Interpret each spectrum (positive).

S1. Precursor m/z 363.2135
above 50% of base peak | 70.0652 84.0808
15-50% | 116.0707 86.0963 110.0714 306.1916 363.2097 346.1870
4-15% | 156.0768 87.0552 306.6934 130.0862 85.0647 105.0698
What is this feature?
Tentative formulas, best first: C16H31N2O7+ (score 0.76, explains 73%); C17H35N2O2S2+ (score 0.20, explains 73%). Assuming C16H31N2O7+: fragment formulas: 346.1870 C16H28NO7+, 306.1916 C14H28NO6+, 130.0862 C6H12NO2+, 116.0707 C5H10NO2+, 105.0698 C8H9+, 87.0552 C3H7N2O+, 86.0963 C5H12N+, 85.0647 C5H9O+, 84.0808 C5H10N+, 70.0652 C4H8N+. Losses from the precursor: NH3 to 346.1870. Elutes at 199 s.

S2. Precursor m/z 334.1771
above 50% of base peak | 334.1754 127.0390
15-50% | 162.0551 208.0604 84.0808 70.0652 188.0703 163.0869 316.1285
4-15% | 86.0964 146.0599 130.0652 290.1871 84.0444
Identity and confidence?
Likely formula C17H23N3O4 ([M+H]+, ion C17H24N3O4+). Elutes at 205 s.
Assigned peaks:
  334.1754 = C17H24N3O4+ precursor
  290.1871 = C16H24N3O2+
  208.0604 = C10H10NO4+
  188.0703 = C11H10NO2+
  163.0869 = C9H11N2O+
  162.0551 = C9H8NO2+
  146.0599 = C9H8NO+
  130.0652 = C9H8N+
  127.0390 = C6H7O3+
  86.0964 = C5H12N+
  84.0808 = C5H10N+
  84.0444 = C4H6NO+
  70.0652 = C4H8N+

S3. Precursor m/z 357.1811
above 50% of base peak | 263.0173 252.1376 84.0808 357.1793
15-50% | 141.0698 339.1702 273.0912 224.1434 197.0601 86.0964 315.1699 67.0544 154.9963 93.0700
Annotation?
Losses from the precursor: H2O to 339.1702, C2H2O to 315.1699. Small ions: 141.0698 C11H9+, 93.0700 C7H9+, 86.0964 C5H12N+, 84.0808 C5H10N+, 67.0544 C5H7+. Possible markers: 86.0964 (leucine or isoleucine immonium), 84.0808 (lysine or pipecolate immonium). Elutes at 282 s.

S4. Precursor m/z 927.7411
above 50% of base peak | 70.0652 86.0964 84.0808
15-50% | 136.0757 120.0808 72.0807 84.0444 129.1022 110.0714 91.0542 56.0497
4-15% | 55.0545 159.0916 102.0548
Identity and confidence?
Small ions: 159.0916 C10H11N2+, 136.0757 C8H10NO+, 129.1022 C6H13N2O+, 120.0808 C8H10N+, 110.0714 C5H8N3+, 102.0548 C4H8NO2+, 91.0542 C7H7+, 86.0964 C5H12N+, 84.0808 C5H10N+, 84.0444 C4H6NO+, 72.0807 C4H10N+, 70.0652 C4H8N+, 56.0497 C3H6N+, 55.0545 C4H7+. Possible markers: 136.0757 (tyrosine immonium), 120.0808 (phenylalanine immonium), 110.0714 (histidine immonium). Elutes at 294 s.

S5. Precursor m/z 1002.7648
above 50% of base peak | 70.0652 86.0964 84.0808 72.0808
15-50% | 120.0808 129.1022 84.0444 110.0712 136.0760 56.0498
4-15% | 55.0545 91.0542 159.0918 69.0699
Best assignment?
Small ions: 159.0918 C10H11N2+, 136.0760 C8H10NO+, 129.1022 C6H13N2O+, 120.0808 C8H10N+, 110.0712 C5H8N3+, 91.0542 C7H7+, 86.0964 C5H12N+, 84.0808 C5H10N+, 84.0444 C4H6NO+, 72.0808 C4H10N+, 70.0652 C4H8N+, 69.0699 C5H9+, 56.0498 C3H6N+, 55.0545 C4H7+. Possible markers: 136.0760 (tyrosine immonium), 120.0808 (phenylalanine immonium), 110.0712 (histidine immonium). Elutes at 295 s.

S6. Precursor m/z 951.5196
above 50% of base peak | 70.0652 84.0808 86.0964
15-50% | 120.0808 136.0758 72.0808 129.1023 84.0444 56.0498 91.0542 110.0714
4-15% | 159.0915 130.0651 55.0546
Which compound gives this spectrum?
Small ions: 159.0915 C10H11N2+, 136.0758 C8H10NO+, 130.0651 C9H8N+, 129.1023 C6H13N2O+, 120.0808 C8H10N+, 110.0714 C5H8N3+, 91.0542 C7H7+, 86.0964 C5H12N+, 84.0808 C5H10N+, 84.0444 C4H6NO+, 72.0808 C4H10N+, 70.0652 C4H8N+, 56.0498 C3H6N+, 55.0546 C4H7+. Possible markers: 136.0758 (tyrosine immonium), 120.0808 (phenylalanine immonium), 110.0714 (histidine immonium). Elutes at 295 s.

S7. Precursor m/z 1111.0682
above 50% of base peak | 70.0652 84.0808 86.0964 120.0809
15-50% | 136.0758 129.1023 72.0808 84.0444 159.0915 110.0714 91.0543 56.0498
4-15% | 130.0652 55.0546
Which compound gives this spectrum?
Small ions: 159.0915 C10H11N2+, 136.0758 C8H10NO+, 130.0652 C9H8N+, 129.1023 C6H13N2O+, 120.0809 C8H10N+, 110.0714 C5H8N3+, 91.0543 C7H7+, 86.0964 C5H12N+, 84.0808 C5H10N+, 84.0444 C4H6NO+, 72.0808 C4H10N+, 70.0652 C4H8N+, 56.0498 C3H6N+, 55.0546 C4H7+. Possible markers: 159.0915 (tryptophan immonium), 136.0758 (tyrosine immonium), 120.0809 (phenylalanine immonium). Elutes at 297 s.

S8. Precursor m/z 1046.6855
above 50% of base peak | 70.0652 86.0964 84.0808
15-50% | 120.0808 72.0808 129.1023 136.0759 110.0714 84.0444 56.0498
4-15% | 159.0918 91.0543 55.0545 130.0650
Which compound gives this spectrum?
Small ions: 159.0918 C10H11N2+, 136.0759 C8H10NO+, 130.0650 C9H8N+, 129.1023 C6H13N2O+, 120.0808 C8H10N+, 110.0714 C5H8N3+, 91.0543 C7H7+, 86.0964 C5H12N+, 84.0808 C5H10N+, 84.0444 C4H6NO+, 72.0808 C4H10N+, 70.0652 C4H8N+, 56.0498 C3H6N+, 55.0545 C4H7+. Possible markers: 136.0759 (tyrosine immonium), 120.0808 (phenylalanine immonium), 110.0714 (histidine immonium). Elutes at 298 s.

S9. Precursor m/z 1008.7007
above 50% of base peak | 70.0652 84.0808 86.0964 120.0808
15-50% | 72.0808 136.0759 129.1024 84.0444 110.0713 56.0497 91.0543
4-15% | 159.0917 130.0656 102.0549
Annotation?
Small ions: 159.0917 C10H11N2+, 136.0759 C8H10NO+, 130.0656 C9H8N+, 129.1024 C6H13N2O+, 120.0808 C8H10N+, 110.0713 C5H8N3+, 102.0549 C4H8NO2+, 91.0543 C7H7+, 86.0964 C5H12N+, 84.0808 C5H10N+, 84.0444 C4H6NO+, 72.0808 C4H10N+, 70.0652 C4H8N+, 56.0497 C3H6N+. Possible markers: 136.0759 (tyrosine immonium), 120.0808 (phenylalanine immonium), 110.0713 (histidine immonium). Elutes at 298 s.

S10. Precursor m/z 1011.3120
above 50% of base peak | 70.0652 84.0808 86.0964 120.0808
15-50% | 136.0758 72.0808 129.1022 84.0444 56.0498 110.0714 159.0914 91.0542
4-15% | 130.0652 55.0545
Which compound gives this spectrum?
Small ions: 159.0914 C10H11N2+, 136.0758 C8H10NO+, 130.0652 C9H8N+, 129.1022 C6H13N2O+, 120.0808 C8H10N+, 110.0714 C5H8N3+, 91.0542 C7H7+, 86.0964 C5H12N+, 84.0808 C5H10N+, 84.0444 C4H6NO+, 72.0808 C4H10N+, 70.0652 C4H8N+, 56.0498 C3H6N+, 55.0545 C4H7+. Possible markers: 159.0914 (tryptophan immonium), 136.0758 (tyrosine immonium), 120.0808 (phenylalanine immonium). Elutes at 298 s.

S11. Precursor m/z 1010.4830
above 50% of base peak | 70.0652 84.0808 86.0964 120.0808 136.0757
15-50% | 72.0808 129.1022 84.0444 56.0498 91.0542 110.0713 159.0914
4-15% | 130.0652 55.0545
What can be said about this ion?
Small ions: 159.0914 C10H11N2+, 136.0757 C8H10NO+, 130.0652 C9H8N+, 129.1022 C6H13N2O+, 120.0808 C8H10N+, 110.0713 C5H8N3+, 91.0542 C7H7+, 86.0964 C5H12N+, 84.0808 C5H10N+, 84.0444 C4H6NO+, 72.0808 C4H10N+, 70.0652 C4H8N+, 56.0498 C3H6N+, 55.0545 C4H7+. Possible markers: 159.0914 (tryptophan immonium), 136.0757 (tyrosine immonium), 120.0808 (phenylalanine immonium). Elutes at 299 s.

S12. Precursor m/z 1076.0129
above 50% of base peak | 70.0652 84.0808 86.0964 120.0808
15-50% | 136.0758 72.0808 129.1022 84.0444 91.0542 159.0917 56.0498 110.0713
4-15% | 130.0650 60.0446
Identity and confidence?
Small ions: 159.0917 C10H11N2+, 136.0758 C8H10NO+, 130.0650 C9H8N+, 129.1022 C6H13N2O+, 120.0808 C8H10N+, 110.0713 C5H8N3+, 91.0542 C7H7+, 86.0964 C5H12N+, 84.0808 C5H10N+, 84.0444 C4H6NO+, 72.0808 C4H10N+, 70.0652 C4H8N+, 60.0446 C2H6NO+, 56.0498 C3H6N+. Possible markers: 159.0917 (tryptophan immonium), 136.0758 (tyrosine immonium), 120.0808 (phenylalanine immonium). Elutes at 299 s.

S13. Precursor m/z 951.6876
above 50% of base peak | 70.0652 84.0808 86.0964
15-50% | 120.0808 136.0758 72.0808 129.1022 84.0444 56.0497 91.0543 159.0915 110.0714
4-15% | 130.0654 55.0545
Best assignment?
Small ions: 159.0915 C10H11N2+, 136.0758 C8H10NO+, 130.0654 C9H8N+, 129.1022 C6H13N2O+, 120.0808 C8H10N+, 110.0714 C5H8N3+, 91.0543 C7H7+, 86.0964 C5H12N+, 84.0808 C5H10N+, 84.0444 C4H6NO+, 72.0808 C4H10N+, 70.0652 C4H8N+, 56.0497 C3H6N+, 55.0545 C4H7+. Possible markers: 159.0915 (tryptophan immonium), 136.0758 (tyrosine immonium), 120.0808 (phenylalanine immonium). Elutes at 299 s.

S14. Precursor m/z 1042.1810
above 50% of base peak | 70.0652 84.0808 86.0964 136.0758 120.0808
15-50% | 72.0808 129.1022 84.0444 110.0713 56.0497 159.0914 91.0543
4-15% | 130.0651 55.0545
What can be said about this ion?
Small ions: 159.0914 C10H11N2+, 136.0758 C8H10NO+, 130.0651 C9H8N+, 129.1022 C6H13N2O+, 120.0808 C8H10N+, 110.0713 C5H8N3+, 91.0543 C7H7+, 86.0964 C5H12N+, 84.0808 C5H10N+, 84.0444 C4H6NO+, 72.0808 C4H10N+, 70.0652 C4H8N+, 56.0497 C3H6N+, 55.0545 C4H7+. Possible markers: 159.0914 (tryptophan immonium), 136.0758 (tyrosine immonium), 120.0808 (phenylalanine immonium). Elutes at 301 s.

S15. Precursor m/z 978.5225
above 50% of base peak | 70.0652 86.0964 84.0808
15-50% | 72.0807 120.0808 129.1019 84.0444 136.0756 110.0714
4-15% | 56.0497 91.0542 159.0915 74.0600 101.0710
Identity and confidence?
Small ions: 159.0915 C10H11N2+, 136.0756 C8H10NO+, 129.1019 C6H13N2O+, 120.0808 C8H10N+, 110.0714 C5H8N3+, 101.0710 C4H9N2O+, 91.0542 C7H7+, 86.0964 C5H12N+, 84.0808 C5H10N+, 84.0444 C4H6NO+, 74.0600 C3H8NO+, 72.0807 C4H10N+, 70.0652 C4H8N+, 56.0497 C3H6N+. Possible markers: 136.0756 (tyrosine immonium), 120.0808 (phenylalanine immonium), 110.0714 (histidine immonium). Elutes at 302 s.

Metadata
Sample origin: Mus musculus
Instrument: Q Exactive
Run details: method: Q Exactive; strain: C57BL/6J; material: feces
Dataset: Hyperglycemic Gut Antibiotic Resilience
MassIVE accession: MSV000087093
